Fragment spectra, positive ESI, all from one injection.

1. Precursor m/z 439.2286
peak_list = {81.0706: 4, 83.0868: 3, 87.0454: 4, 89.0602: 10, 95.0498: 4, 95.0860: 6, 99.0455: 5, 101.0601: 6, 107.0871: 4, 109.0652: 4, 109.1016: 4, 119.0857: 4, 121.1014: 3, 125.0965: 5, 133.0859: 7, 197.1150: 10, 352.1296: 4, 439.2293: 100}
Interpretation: Tentative composition C21H36NaO8+. This scan alone may not settle the call. Retention time: 4.1 min.

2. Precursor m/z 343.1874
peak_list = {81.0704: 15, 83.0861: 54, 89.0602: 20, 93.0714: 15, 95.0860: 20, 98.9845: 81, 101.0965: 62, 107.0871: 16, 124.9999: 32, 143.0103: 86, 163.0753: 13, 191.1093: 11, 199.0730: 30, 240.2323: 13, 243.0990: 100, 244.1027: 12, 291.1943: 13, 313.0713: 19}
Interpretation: [M+H]+ of C14H31O7P; best candidate, uncertain: bis(2-butoxyethyl) 2-hydroxyethyl phosphate, CCCCOCCOP(=O)(OCCO)OCCOCCCC. Retention time: 4.1 min.
Possible structures for C14H31O7P [M+H]+ (probability): 58% bis(2-butoxyethyl) 2-hydroxyethyl phosphate, CCCCOCCOP(=O)(OCCO)OCCOCCCC; 5% CCCCOCCOCCOP(=O)(O)OCCOCCCC (in silico); 37% something else
Annotated peaks: 243.0990 = C8H20O6P+ (C6H12O lost); 199.0730 = C6H16O5P+ (C8H16O2 lost); 163.0753 = C10H11O2+ (C4H21O5P lost); 143.0103 = C2H8O5P+; 124.9999 = C2H6O4P+; 101.0965 = C6H13O+; 98.9845 = H4O4P+; 95.0860 = C7H11+; 89.0602 = C4H9O2+; 83.0861 = C6H11+; 81.0704 = C6H9+

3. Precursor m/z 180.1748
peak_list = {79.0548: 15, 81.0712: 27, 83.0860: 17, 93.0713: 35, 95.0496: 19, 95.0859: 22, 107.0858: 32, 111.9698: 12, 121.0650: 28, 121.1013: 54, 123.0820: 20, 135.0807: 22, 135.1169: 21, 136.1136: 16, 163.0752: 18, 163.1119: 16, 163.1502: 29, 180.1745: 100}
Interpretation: Ion formula C12H22N+; adduct and structure open. Possibly formed in the source. Retention time: 4.1 min.

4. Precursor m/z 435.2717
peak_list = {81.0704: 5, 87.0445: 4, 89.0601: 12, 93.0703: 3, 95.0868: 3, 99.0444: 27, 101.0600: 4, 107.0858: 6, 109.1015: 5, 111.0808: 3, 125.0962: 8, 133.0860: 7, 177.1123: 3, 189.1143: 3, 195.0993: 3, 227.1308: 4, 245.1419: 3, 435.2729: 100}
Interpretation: By mass alone: 111.0808 C7H11O+, 109.1015 C8H13+, 107.0858 C8H11+, 101.0600 C5H9O2+, 99.0444 C5H7O2+, 93.0703 C7H9+, 89.0601 C4H9O2+, 87.0445 C4H7O2+, 81.0704 C6H9+. Often a marker: 89.0601 (polyethylene glycol unit); isomers are possible. Formula: undetermined. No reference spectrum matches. Retention time: 4.1 min.

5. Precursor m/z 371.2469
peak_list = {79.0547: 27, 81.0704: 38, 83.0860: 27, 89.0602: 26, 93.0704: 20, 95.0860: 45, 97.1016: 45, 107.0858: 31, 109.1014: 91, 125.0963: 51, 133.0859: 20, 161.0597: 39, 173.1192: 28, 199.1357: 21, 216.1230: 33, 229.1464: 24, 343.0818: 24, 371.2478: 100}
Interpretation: By mass alone: 109.1014 C8H13+, 107.0858 C8H11+, 97.1016 C7H13+, 95.0860 C7H11+, 93.0704 C7H9+, 89.0602 C4H9O2+, 83.0860 C6H11+, 81.0704 C6H9+, 79.0547 C6H7+. Often a marker: 89.0602 (polyethylene glycol unit); isomers are possible. Formula: undetermined. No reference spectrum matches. Retention time: 4.2 min.

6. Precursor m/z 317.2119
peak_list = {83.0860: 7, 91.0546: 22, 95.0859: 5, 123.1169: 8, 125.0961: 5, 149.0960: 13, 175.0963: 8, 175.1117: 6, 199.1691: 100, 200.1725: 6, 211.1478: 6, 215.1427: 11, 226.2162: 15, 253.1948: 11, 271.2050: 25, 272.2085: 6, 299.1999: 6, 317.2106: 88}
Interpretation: Ion C20H29O3+, likely [M+H]+ of C20H28O3; structure open. Retention time: 4.2 min.
Annotated peaks: 317.2106 = C20H29O3+ (precursor); 299.1999 = C20H27O2+ (H2O lost); 271.2050 = C19H27O+ (CH2O2 lost); 253.1948 = C19H25+ (CH2O2 + H2O lost); 215.1427 = C15H19O+ (C5H10O2 lost); 211.1478 = C16H19+ (C4H10O3 lost); 199.1691 = C12H23O2+ (C8H6O lost); 175.1117 = C12H15O+ (C8H14O2 lost); 149.0960 = C10H13O+ (C10H16O2 lost); 125.0961 = C8H13O+ (C12H16O2 lost); 123.1169 = C9H15+ (C11H14O3 lost); 95.0859 = C7H11+; 91.0546 = C7H7+; 83.0860 = C6H11+

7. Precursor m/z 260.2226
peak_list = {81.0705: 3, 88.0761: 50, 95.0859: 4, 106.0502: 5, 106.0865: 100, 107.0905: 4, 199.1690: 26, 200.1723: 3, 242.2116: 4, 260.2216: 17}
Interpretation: [M+H]+ of C14H29NO3, probably N,N-bis(2-hydroxyethyl)decanamide, CCCCCCCCCC(=O)N(CCO)CCO. Retention time: 4.2 min.
Possible structures for C14H29NO3 [M+H]+ (probability): 77% N,N-bis(2-hydroxyethyl)decanamide, CCCCCCCCCC(=O)N(CCO)CCO; 23% something else
Annotated peaks: 260.2216 = C14H30NO3+ (precursor); 199.1690 = C12H23O2+ (C2H7NO lost); 106.0865 = C4H12NO2+ (*N(CCO)CCO); 106.0502 = C3H8NO3+ (C11H22 lost); 95.0859 = C7H11+ (C7H19NO3 lost); 88.0761 = C4H10NO+ (C10H20O2 lost)

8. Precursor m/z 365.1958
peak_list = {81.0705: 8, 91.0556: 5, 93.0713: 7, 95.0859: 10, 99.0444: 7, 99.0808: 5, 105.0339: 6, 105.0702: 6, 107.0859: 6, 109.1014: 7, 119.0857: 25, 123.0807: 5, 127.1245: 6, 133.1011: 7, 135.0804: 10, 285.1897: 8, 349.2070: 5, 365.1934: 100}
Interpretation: By mass alone: 123.0807 C8H11O+, 119.0857 C9H11+, 109.1014 C8H13+, 107.0859 C8H11+, 105.0702 C8H9+, 99.0808 C6H11O+, 99.0444 C5H7O2+, 95.0859 C7H11+, 81.0705 C6H9+. Formula: undetermined. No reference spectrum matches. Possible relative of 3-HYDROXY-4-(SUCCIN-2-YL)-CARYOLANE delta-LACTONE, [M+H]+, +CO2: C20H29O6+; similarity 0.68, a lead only. Retention time: 4.2 min.

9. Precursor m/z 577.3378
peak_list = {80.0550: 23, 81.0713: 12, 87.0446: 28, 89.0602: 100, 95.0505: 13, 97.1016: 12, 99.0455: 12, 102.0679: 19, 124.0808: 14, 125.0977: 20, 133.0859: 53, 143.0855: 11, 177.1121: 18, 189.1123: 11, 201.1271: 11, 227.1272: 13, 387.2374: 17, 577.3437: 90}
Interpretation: By mass alone: 143.0855 C11H11+, 97.1016 C7H13+, 89.0602 C4H9O2+, 87.0446 C4H7O2+. Often a marker: 89.0602 (polyethylene glycol unit); isomers are possible. Candidate ion formulas, none certain: C32H49O9+, score 0.38. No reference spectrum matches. Retention time: 4.2 min.

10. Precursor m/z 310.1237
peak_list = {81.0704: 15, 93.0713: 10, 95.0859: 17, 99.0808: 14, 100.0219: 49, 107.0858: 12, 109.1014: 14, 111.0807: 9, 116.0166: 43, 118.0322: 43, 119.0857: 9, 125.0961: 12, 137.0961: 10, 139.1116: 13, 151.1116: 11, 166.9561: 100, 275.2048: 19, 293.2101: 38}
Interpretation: By mass alone: 119.0857 C9H11+, 111.0807 C7H11O+, 109.1014 C8H13+, 107.0858 C8H11+, 99.0808 C6H11O+, 95.0859 C7H11+, 81.0704 C6H9+. Formula: undetermined. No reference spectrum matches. Retention time: 4.2 min.

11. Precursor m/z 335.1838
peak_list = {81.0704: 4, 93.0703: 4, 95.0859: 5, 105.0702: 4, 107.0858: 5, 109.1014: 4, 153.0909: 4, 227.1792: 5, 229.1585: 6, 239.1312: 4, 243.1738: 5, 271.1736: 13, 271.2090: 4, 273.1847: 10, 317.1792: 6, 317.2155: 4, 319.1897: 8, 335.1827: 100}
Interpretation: Tentative composition C17H28NaO5+. This scan alone may not settle the call. Retention time: 4.2 min.

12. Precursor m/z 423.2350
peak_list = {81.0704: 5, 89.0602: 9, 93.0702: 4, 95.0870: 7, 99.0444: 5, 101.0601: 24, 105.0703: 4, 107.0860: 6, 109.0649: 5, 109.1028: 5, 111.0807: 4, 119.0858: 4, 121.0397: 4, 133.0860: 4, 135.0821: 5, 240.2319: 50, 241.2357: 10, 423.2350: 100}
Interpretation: Tentative composition C21H36NaO7+. This ion alone may not settle the call. Retention time: 4.2 min.

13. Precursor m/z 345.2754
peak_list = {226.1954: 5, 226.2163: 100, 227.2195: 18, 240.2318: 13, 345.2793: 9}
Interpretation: Ion C18H37N2O4+, likely [M+H]+ of C18H36N2O4; structure open. This scan alone may not settle the call. Retention time: 4.2 min.
Possible structures for C18H36N2O4 [M+H]+ (probability): 35% CCCCCCCCCCCC(=O)NCCN(CCO)CC(=O)O; 3% CCCCCCCCCCCC(=O)N(CCO)CCNCC(=O)O; 62% something else
Annotated peaks: 345.2793 = C18H37N2O4+ (precursor); 240.2318 = C15H30NO+ (C3H7NO3 lost); 226.2163 = C14H28NO+ (C4H9NO3 lost)

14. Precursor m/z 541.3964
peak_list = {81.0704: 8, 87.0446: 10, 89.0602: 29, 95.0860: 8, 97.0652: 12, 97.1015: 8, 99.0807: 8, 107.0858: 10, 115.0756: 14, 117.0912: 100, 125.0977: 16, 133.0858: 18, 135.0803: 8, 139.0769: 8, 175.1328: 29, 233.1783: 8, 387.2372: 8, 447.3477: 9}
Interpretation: Tentatively PPG (9), CC(O)COC(C)COC(C)COC(C)COC(C)COC(C)COC(C)COC(C)COC(C)CO or a related isomer (C27H56O10, [M+H]+). Retention time: 4.2 min.
Possible structures for C27H56O10 [M+H]+ (probability): 33% PPG (9), CC(O)COC(C)COC(C)COC(C)COC(C)COC(C)COC(C)COC(C)COC(C)CO; 67% something else
Annotated peaks: 175.1328 = C9H19O3+; 135.0803 = C9H11O+; 117.0912 = C6H13O2+; 115.0756 = C6H11O2+; 107.0858 = C8H11+; 99.0807 = C6H11O+; 97.1015 = C7H13+; 97.0652 = C6H9O+; 95.0860 = C7H11+; 89.0602 = C4H9O2+; 87.0446 = C4H7O2+; 81.0704 = C6H9+

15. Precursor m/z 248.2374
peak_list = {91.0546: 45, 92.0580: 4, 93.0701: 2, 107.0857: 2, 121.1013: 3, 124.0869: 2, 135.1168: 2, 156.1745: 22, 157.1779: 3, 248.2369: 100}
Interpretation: Ion C17H30N+, likely [M]+ of C17H30N; structure open. Retention time: 4.2 min.
Possible structures for C17H30N [M]+ (probability): 20% Benzyl-dimethyl-octylammonium, CCCCCCCC[N+](C)(C)Cc1ccccc1; 80% something else
Annotated peaks: 248.2369 = C17H30N+ (precursor); 156.1745 = C10H22N+ (C7H8 lost); 135.1168 = C10H15+ (C7H15N lost); 121.1013 = C9H13+ (C8H17N lost); 107.0857 = C8H11+ (C9H19N lost); 93.0701 = C7H9+ (C10H21N lost); 91.0546 = C7H7+ (C10H23N lost)

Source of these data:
Listed for the study as a whole: Homo sapiens, environmental samples
Instrument: Orbitrap (Q-Exactive)
Preparation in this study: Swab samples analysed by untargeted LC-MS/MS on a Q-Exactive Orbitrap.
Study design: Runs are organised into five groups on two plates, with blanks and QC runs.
Material: swab
